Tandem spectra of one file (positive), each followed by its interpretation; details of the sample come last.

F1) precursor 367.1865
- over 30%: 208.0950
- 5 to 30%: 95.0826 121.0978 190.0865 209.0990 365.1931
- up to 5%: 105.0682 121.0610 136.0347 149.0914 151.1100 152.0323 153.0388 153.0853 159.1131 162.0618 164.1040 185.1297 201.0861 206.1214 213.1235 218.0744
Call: Best ion formula, uncertain: C18H27N2O6+. This scan alone may not settle the call. Elutes at 3.9 min.

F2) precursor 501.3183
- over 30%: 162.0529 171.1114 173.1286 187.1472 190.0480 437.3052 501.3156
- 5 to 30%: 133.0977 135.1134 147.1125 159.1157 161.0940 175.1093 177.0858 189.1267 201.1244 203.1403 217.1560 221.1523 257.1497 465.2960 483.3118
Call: Losses from the precursor: 2 H2O to 465.2960. Fragments with one fitting formula: 147.1125 C6H15N2O2+. Elutes at 4.5 min.

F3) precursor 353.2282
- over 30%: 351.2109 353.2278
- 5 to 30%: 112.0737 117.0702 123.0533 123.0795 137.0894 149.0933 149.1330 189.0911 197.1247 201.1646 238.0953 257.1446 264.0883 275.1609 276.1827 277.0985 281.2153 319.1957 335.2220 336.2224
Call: Fragments with one fitting formula: 149.1330 C11H17+, 117.0702 C9H9+. Elutes at 4.7 min.

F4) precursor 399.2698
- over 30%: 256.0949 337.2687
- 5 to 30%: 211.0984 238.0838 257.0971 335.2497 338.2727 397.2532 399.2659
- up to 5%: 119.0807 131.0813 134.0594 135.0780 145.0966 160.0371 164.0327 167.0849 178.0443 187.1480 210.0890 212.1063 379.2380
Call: Best ion formula, uncertain: C20H40NaO6+. This scan alone may not settle the call. Some main peaks are unassigned, so the spectrum may be mixed. Elutes at 4.0 min.

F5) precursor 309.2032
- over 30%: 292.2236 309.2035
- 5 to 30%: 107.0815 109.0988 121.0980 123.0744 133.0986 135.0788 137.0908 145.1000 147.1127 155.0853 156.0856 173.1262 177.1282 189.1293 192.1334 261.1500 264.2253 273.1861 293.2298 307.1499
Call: Fragments with one fitting formula: 147.1127 C6H15N2O2+, 107.0815 C3H11N2O2+. Elutes at 3.9 min.

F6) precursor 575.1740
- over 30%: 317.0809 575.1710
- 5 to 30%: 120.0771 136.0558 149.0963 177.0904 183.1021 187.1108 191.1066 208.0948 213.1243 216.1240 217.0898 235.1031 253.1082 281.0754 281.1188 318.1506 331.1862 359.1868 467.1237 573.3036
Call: The ion is C26H32NaO13+. This scan alone may not settle the call. Elutes at 3.8 min.

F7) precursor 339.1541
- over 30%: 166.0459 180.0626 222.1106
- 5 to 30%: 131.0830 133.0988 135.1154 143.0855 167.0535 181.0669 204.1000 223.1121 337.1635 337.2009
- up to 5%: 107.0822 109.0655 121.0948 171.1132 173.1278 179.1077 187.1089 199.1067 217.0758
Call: C16H23N2O6+; most likely C16H22N2O6 as [M+H]+. No structure assigned. Elutes at 3.6 min.
Structure candidates for C16H22N2O6 [M+H]+, most likely first: CC(C)CC(Nc1cc(C(=O)O)ccc1O)C(=O)NC(C)C(=O)O (in silico) (0.15); none of these (0.85)

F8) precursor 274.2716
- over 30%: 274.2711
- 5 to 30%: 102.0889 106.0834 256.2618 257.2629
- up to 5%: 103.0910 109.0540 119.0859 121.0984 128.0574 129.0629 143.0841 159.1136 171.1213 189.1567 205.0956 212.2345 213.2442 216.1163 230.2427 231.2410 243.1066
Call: Losses from the precursor: H2O to 256.2618. Elutes at 4.9 min.

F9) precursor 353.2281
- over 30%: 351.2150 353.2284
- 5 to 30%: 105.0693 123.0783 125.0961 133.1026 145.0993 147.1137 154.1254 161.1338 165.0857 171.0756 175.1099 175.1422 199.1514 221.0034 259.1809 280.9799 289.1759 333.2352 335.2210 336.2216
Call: Fragments with one fitting formula: 125.0961 C8H13O+, 105.0693 C8H9+. Elutes at 4.8 min.

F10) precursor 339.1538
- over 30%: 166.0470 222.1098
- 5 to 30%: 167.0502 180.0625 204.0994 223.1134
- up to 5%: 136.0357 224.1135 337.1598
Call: C16H23N2O6+; most likely C16H22N2O6 as [M+H]+. No structure assigned. Elutes at 3.6 min.
Structure candidates for C16H22N2O6 [M+H]+, most likely first: CC(C)CC(Nc1cc(C(=O)O)ccc1O)C(=O)NC(C)C(=O)O (in silico) (0.15); none of these (0.85)

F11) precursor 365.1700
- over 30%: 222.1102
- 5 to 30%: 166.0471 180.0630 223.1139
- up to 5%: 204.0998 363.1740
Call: C18H25N2O6+; most likely C18H24N2O6 as [M+H]+. No structure assigned. Class: Carboxylic acids and derivatives. Elutes at 3.7 min.

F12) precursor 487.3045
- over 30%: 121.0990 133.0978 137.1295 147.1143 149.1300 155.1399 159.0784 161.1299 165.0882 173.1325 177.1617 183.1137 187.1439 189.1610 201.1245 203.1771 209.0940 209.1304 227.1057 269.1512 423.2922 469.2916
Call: Best ion formula, uncertain: C29H43O6+. This scan alone may not settle the call. Some main peaks are unassigned, so the spectrum may be mixed. Elutes at 5.1 min.

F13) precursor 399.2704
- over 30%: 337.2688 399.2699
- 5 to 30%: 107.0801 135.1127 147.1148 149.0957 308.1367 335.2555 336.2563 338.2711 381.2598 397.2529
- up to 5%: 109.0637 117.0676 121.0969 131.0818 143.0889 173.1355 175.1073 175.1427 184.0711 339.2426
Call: Losses from the precursor: CH2O2 + H2O to 335.2555. Best ion formula, uncertain: C20H40NaO6+. This scan alone may not settle the call. Elutes at 4.0 min.

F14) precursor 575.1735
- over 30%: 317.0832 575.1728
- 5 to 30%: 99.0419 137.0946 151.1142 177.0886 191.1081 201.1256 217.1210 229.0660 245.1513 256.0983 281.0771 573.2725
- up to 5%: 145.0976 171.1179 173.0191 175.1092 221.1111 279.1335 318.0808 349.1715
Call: Best ion formula, uncertain: C26H32NaO13+. This scan alone may not settle the call. Elutes at 3.7 min.

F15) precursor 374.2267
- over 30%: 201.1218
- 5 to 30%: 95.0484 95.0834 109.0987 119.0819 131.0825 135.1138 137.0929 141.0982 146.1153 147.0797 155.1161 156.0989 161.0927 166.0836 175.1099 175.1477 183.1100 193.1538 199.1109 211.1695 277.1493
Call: Best ion formula, uncertain: C17H32N3O6+. This scan alone may not settle the call. Elutes at 3.4 min.

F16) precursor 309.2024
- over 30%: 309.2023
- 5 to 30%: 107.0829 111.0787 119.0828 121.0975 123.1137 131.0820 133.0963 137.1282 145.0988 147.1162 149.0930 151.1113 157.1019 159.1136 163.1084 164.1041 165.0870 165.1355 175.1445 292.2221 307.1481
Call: Fragments with one fitting formula: 133.0963 C5H13N2O2+. Elutes at 3.9 min.

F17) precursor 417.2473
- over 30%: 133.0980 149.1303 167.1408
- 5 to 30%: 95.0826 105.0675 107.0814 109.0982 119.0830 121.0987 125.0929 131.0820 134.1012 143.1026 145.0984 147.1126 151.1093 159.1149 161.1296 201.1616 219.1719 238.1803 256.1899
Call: The ion is C21H37O8+. This scan alone may not settle the call. Some main peaks are unassigned, so the spectrum may be mixed. Elutes at 3.7 min.

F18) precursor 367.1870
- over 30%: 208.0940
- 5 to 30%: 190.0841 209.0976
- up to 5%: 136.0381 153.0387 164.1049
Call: C18H27N2O6+; most likely C18H26N2O6 as [M+H]+. No structure assigned. This scan alone may not settle the call. Elutes at 3.8 min.

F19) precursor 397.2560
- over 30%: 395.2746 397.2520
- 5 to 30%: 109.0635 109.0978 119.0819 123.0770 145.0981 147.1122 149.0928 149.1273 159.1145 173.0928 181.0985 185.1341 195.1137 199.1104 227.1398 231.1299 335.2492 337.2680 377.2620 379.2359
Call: Fragments with one fitting formula: 147.1122 C6H15N2O2+. Elutes at 4.1 min.

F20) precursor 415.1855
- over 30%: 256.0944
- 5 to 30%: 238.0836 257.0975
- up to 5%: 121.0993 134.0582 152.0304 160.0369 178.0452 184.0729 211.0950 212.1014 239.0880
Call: Best ion formula, uncertain: C22H27N2O6+. Elutes at 4.3 min.

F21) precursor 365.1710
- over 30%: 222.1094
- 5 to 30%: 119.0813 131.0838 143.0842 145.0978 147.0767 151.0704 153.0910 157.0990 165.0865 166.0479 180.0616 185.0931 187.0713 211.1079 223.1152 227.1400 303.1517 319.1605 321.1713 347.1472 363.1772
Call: Best ion formula, uncertain: C18H25N2O6+. Elutes at 3.8 min.
Structure candidates for C18H24N2O6 [M+H]+, most likely first: CC(NC(CCc1ccc(O)cc1)C(=O)O)C(=O)N1CCCC1C(=O)O (0.15); none of these (0.85)

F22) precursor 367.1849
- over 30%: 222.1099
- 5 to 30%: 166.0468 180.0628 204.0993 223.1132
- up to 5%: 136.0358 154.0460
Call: Best ion formula, uncertain: C18H27N2O6+. This scan alone may not settle the call. Elutes at 3.9 min.

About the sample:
Organism or sample type: Atta texana
Mass spectrometer: maXis
Run details: material: fungus garden; setting: fungus garden layer A; extract: dichloromethane-methanol (2:1); method: C18 reversed phase LC, maXis Q-TOF, ESI positive
Title: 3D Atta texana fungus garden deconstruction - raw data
Tags: Atta texana, Fungus-growing Atta texana
